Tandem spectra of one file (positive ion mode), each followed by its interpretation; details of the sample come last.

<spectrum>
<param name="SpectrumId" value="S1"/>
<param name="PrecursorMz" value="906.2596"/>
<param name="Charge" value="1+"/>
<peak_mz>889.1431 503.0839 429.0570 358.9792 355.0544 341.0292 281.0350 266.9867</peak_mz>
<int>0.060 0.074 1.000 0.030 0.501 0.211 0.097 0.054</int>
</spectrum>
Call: Reads as siloxane background ion. This scan alone may not settle the call. Confidence 0.93. Retention time: 1446 s.

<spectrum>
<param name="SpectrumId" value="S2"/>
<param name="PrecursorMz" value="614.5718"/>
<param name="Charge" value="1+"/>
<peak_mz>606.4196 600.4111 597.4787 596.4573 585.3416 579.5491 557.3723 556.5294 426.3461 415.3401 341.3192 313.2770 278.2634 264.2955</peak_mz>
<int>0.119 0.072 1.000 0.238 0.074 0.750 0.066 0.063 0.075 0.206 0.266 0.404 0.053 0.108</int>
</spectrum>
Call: Best ion formula, uncertain: C37H76NO5+. Retention time: 1448 s.

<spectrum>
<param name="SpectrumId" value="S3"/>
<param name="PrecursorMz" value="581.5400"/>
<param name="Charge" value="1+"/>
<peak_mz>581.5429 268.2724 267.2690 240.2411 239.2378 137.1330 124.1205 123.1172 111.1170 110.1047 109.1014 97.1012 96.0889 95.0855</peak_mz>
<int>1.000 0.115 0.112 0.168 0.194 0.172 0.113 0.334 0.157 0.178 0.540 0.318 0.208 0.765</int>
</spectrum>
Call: Best ion formula, uncertain: C37H71O4+. The selected precursor is its M+2 isotope peak. Confidence 0.57. Retention time: 1448 s.

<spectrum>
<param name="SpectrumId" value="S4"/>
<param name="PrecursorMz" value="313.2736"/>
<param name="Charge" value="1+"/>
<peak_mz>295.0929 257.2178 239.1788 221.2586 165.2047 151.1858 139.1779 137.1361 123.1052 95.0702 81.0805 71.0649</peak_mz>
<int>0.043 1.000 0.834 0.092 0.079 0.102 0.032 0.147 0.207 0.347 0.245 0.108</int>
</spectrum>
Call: Best ion formula, uncertain: C19H37O3+. This scan alone may not settle the call. Some main peaks are unassigned, so the spectrum may be mixed. Retention time: 1451 s.

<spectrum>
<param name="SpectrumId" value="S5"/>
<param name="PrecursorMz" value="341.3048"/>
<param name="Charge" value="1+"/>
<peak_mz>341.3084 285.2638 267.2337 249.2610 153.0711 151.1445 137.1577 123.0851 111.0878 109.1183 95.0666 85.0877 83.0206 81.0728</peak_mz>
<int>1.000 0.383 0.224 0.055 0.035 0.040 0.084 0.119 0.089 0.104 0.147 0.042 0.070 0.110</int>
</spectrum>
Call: Best ion formula, uncertain: C21H41O3+. This scan alone may not settle the call. Retention time: 1454 s.

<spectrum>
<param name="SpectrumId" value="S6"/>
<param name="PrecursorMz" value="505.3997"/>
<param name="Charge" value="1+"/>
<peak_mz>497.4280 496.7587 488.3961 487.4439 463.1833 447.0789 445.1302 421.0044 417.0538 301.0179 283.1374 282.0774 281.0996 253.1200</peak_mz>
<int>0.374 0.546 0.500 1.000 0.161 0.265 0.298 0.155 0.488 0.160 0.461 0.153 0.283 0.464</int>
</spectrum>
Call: Best ion formula, uncertain: C30H53N2O4+. This scan alone may not settle the call. Retention time: 1470 s.

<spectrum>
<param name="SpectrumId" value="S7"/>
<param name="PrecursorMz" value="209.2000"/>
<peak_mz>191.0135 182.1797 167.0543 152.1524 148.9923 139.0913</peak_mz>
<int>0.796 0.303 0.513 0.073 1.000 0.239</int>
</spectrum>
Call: Best ion formula, uncertain: C13H25N2+. This scan alone may not settle the call. Some main peaks are unassigned, so the spectrum may be mixed. Retention time: 1473 s.

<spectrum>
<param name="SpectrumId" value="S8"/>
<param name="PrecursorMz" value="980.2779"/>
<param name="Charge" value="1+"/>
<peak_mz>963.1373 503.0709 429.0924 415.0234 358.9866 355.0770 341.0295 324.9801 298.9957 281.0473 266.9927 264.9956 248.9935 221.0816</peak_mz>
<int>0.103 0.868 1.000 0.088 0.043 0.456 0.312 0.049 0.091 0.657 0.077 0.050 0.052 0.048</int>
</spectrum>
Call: Reads as siloxane background ion. This scan alone may not settle the call. Confidence 0.93. Retention time: 1475 s.

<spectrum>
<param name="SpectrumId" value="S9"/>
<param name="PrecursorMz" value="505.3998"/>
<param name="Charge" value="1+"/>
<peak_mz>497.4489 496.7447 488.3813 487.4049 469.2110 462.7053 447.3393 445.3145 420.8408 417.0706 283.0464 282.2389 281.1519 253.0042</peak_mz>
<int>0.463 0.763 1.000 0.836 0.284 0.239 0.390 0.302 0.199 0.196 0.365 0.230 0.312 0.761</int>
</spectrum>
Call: Best ion formula, uncertain: C30H53N2O4+. This scan alone may not settle the call. Retention time: 1495 s.

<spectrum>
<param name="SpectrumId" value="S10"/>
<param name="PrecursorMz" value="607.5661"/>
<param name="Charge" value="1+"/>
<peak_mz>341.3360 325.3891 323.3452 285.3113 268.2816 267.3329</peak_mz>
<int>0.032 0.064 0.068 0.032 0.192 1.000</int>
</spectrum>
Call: Ion formula C39H75O4+; adduct and structure open. This scan alone may not settle the call. Retention time: 1496 s.

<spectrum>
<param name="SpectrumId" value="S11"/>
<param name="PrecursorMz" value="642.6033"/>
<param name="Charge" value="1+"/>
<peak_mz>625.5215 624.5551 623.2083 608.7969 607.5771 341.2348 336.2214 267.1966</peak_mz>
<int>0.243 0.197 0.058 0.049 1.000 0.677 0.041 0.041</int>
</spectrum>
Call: Best ion formula, uncertain: C39H80NO5+. Retention time: 1499 s.

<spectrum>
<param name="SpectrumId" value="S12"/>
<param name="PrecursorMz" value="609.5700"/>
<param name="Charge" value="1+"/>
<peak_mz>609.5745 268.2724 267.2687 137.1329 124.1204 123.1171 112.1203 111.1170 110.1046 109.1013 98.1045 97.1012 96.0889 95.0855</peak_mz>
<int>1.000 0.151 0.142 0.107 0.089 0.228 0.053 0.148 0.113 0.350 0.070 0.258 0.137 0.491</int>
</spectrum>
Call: By mass alone: 137.1329 C10H17+, 123.1171 C9H15+, 111.1170 C8H15+, 109.1013 C8H13+, 97.1012 C7H13+, 95.0855 C7H11+. Retention time: 1499 s.

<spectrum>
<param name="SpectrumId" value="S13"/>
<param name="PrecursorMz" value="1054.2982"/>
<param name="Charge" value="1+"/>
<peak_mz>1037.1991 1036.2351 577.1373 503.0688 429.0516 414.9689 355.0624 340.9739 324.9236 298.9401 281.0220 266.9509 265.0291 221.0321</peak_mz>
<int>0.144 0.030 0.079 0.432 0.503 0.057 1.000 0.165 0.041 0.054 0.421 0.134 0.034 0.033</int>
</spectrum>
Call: Reads as siloxane background ion. This scan alone may not settle the call. Confidence 0.93. Retention time: 1501 s.

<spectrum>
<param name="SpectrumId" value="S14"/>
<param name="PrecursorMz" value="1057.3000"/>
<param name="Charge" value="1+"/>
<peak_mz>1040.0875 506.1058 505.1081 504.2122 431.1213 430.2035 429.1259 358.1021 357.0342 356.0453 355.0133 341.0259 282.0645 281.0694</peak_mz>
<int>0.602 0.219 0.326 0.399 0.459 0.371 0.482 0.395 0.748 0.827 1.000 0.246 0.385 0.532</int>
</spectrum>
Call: Reads as siloxane background ion. This scan alone may not settle the call. Confidence 0.92. Retention time: 1503 s.

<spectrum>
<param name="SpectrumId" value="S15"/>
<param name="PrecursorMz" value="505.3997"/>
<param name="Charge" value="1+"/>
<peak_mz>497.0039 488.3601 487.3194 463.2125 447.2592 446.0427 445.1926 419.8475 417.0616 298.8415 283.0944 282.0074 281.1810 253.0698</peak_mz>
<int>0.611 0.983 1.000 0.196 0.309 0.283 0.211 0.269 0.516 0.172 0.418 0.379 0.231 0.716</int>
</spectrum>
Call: Best ion formula, uncertain: C30H53N2O4+. This scan alone may not settle the call. Retention time: 1517 s.

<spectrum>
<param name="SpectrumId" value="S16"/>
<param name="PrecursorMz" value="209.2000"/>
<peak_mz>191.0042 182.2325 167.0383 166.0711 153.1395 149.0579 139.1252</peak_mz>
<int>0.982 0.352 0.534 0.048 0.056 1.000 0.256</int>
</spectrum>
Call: Best ion formula, uncertain: C13H25N2+. This scan alone may not settle the call. Some main peaks are unassigned, so the spectrum may be mixed. Retention time: 1521 s.

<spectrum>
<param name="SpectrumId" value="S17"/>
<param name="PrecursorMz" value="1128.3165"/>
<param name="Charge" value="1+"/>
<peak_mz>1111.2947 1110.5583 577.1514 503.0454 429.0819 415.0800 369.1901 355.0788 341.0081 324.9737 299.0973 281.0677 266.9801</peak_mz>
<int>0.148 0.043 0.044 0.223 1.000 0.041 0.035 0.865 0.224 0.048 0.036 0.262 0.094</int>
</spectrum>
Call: Reads as siloxane background ion. This scan alone may not settle the call. Confidence 0.93. Retention time: 1525 s.

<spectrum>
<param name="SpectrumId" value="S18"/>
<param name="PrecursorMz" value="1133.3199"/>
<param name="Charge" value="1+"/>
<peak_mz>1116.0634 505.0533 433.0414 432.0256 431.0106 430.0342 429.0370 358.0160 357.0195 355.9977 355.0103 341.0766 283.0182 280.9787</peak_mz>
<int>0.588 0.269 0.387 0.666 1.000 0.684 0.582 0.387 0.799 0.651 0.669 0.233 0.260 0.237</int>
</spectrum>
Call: Reads as siloxane background ion. This scan alone may not settle the call. Confidence 0.92. Retention time: 1527 s.

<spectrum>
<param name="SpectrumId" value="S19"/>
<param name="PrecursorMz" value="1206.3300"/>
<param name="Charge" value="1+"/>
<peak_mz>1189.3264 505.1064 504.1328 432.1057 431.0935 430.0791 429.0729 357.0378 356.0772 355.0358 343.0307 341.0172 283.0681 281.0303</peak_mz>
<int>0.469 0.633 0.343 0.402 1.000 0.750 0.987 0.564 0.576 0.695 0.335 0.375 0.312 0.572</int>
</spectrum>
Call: Reads as siloxane background ion. This scan alone may not settle the call. Confidence 0.93. Retention time: 1546 s.

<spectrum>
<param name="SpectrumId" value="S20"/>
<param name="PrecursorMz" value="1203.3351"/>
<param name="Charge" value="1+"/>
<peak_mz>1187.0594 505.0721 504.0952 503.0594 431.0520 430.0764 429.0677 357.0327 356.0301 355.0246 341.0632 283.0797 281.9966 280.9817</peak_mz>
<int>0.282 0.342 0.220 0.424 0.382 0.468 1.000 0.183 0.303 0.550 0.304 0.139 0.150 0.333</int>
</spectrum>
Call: Reads as siloxane background ion. This scan alone may not settle the call. Confidence 0.93. Retention time: 1552 s.

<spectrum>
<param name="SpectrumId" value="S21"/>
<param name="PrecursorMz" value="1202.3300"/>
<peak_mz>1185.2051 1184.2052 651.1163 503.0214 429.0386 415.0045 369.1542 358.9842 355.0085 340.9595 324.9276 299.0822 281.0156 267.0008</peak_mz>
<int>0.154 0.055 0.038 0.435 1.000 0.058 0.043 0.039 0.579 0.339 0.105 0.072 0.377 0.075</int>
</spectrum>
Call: Reads as siloxane background ion. This scan alone may not settle the call. Confidence 0.89. Retention time: 1555 s.

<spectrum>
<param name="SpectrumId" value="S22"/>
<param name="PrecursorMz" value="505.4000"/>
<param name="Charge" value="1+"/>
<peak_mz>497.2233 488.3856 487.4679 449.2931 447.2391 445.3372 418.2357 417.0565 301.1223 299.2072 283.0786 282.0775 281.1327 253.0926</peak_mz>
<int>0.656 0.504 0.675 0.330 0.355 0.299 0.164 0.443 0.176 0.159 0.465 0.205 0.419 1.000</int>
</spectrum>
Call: Best ion formula, uncertain: C30H53N2O4+. This scan alone may not settle the call. Some main peaks are unassigned, so the spectrum may be mixed. Retention time: 1559 s.

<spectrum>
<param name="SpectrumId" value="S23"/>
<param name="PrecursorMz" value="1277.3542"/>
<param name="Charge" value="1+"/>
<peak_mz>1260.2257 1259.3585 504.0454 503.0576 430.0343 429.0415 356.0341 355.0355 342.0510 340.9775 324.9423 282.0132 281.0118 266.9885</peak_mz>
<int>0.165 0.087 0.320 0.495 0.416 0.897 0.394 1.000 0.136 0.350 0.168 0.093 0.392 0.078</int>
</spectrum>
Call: Reads as siloxane background ion. This scan alone may not settle the call. Confidence 0.93. Retention time: 1565 s.

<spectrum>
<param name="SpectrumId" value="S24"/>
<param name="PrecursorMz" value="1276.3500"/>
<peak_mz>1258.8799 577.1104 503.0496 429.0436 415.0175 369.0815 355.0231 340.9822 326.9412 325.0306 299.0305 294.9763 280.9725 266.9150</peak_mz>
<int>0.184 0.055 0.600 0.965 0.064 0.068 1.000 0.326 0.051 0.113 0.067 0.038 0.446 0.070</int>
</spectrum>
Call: Reads as siloxane background ion. This scan alone may not settle the call. Confidence 0.91. Retention time: 1574 s.

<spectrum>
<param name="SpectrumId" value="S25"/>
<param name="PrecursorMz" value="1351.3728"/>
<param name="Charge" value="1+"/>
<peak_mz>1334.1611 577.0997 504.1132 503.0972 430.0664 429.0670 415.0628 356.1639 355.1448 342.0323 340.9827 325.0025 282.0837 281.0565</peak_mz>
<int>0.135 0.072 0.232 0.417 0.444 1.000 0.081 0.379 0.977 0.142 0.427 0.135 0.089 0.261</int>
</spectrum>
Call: Reads as siloxane background ion. This scan alone may not settle the call. Confidence 0.93. Retention time: 1582 s.

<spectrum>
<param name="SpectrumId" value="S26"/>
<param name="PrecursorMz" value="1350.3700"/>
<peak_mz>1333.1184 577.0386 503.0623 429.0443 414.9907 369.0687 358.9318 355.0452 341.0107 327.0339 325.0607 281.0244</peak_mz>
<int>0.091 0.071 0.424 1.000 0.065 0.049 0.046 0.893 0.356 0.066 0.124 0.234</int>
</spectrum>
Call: Reads as siloxane background ion. This scan alone may not settle the call. Confidence 0.93. Retention time: 1582 s.

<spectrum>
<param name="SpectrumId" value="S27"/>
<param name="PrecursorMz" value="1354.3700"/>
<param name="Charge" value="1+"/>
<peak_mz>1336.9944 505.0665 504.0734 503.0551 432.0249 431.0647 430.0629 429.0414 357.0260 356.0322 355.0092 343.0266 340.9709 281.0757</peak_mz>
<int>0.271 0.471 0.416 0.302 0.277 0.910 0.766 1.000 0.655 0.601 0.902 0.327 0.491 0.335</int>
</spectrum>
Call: Reads as siloxane background ion. This scan alone may not settle the call. Confidence 0.93. Retention time: 1582 s.

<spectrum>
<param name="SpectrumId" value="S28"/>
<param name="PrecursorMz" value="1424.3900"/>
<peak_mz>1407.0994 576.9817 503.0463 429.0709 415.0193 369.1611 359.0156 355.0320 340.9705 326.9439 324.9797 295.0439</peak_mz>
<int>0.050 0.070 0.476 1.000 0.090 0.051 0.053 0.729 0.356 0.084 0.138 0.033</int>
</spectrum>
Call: Reads as siloxane background ion. This scan alone may not settle the call. Confidence 0.93. Retention time: 1597 s.

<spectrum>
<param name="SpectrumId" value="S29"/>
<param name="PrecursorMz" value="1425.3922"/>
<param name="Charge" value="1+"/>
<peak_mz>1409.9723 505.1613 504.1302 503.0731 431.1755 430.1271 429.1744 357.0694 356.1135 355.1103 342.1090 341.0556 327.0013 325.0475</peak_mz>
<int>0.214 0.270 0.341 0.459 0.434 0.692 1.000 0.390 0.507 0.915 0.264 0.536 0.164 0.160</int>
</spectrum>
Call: Reads as siloxane background ion. This scan alone may not settle the call. Confidence 0.93. Retention time: 1603 s.

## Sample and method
Sample origin: Homo sapiens
MS platform: LTQ Velos ETD
This injection: material: cerebrospinal fluid; clinical group: reference population, no known metabolic disease; method: LC-MS/MS lipidomics, positive mode
Project: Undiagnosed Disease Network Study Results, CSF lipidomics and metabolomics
